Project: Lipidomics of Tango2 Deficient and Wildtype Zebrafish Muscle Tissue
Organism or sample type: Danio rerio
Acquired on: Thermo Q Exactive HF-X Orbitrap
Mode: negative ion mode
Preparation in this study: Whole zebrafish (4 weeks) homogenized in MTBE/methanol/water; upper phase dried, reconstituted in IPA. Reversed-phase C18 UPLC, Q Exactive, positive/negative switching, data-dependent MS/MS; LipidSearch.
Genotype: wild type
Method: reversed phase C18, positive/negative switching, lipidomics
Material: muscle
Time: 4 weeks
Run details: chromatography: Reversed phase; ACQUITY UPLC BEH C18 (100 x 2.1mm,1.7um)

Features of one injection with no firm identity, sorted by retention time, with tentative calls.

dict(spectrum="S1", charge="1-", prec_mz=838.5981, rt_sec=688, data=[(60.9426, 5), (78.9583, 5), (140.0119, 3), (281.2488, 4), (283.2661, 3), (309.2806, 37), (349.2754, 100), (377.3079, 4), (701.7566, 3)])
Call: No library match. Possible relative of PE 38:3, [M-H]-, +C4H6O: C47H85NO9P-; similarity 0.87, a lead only. No formula scored well.

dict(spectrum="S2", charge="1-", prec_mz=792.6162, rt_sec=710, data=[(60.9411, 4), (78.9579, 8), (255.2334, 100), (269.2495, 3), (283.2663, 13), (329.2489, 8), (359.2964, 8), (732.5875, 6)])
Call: A weak lead: PC O-34:0, C42H86NO7P, [M+HCOO]-.
Fragment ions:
  359.2964 C24H39O2-
  329.2489 C22H33O2-
  283.2663 C18H35O2-
  255.2334 C16H31O2-

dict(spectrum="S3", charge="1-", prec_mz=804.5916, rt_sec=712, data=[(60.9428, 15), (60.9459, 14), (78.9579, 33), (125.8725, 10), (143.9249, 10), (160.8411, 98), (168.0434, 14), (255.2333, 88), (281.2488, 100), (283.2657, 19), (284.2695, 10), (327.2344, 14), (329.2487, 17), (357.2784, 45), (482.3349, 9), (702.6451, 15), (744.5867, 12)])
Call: Best ion formula, uncertain: C47H83NO7P-. This spectrum alone may not be enough to confirm it.
Fragment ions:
  744.5867 C46H81O5P-•
  329.2487 C22H33O2-
  327.2344 C22H31O2-
  283.2657 C18H35O2-
  281.2488 C18H33O2-
  255.2333 C16H31O2-
  168.0434 C4H11NO4P-

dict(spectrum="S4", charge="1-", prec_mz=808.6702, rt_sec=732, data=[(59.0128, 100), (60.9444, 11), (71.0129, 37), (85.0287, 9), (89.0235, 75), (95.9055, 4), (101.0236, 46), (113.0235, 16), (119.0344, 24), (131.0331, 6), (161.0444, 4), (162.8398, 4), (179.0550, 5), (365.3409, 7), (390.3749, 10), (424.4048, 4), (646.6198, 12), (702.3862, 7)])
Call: Best ion formula, uncertain: C48H90NO8-. This ion alone may not settle the call.

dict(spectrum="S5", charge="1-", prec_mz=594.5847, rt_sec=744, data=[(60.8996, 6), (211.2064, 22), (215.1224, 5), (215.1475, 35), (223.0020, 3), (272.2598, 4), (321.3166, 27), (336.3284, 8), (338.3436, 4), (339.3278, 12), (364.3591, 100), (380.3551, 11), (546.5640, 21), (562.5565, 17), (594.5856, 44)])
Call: Ion C38H76NO3-, likely [M-H]- of C38H77NO3; structure open.
Fragment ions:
  594.5856 precursor
  546.5640 C37H72NO- loss of CH4O2
  380.3551 C24H46NO2-
  364.3591 C24H46NO-
  339.3278 C22H43O2-
  338.3436 C22H44NO-
  336.3284 C22H42NO-
  321.3166 C22H41O-
  272.2598 C16H34NO2-

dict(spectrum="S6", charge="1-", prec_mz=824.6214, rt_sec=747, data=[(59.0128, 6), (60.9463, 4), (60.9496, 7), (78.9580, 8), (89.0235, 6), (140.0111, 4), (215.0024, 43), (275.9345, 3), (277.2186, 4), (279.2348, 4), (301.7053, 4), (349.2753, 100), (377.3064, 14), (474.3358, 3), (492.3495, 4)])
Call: Best ion formula, uncertain: C45H85F3NO8-. This ion alone may not settle the call.
Fragment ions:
  215.0024 C5H5F2O7-

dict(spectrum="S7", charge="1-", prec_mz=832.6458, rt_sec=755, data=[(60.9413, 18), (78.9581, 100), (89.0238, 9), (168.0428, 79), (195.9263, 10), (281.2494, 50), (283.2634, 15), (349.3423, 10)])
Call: Best ion formula, uncertain: C46H91NO9P-.

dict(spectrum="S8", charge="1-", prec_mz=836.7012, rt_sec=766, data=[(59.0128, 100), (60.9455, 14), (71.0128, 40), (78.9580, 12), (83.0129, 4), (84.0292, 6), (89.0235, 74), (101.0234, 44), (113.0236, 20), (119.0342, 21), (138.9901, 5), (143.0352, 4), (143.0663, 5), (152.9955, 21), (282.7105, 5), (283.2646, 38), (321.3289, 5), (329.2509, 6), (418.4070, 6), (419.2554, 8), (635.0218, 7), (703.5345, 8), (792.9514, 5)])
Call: Best ion formula, uncertain: C50H94NO8-. This ion alone may not settle the call.
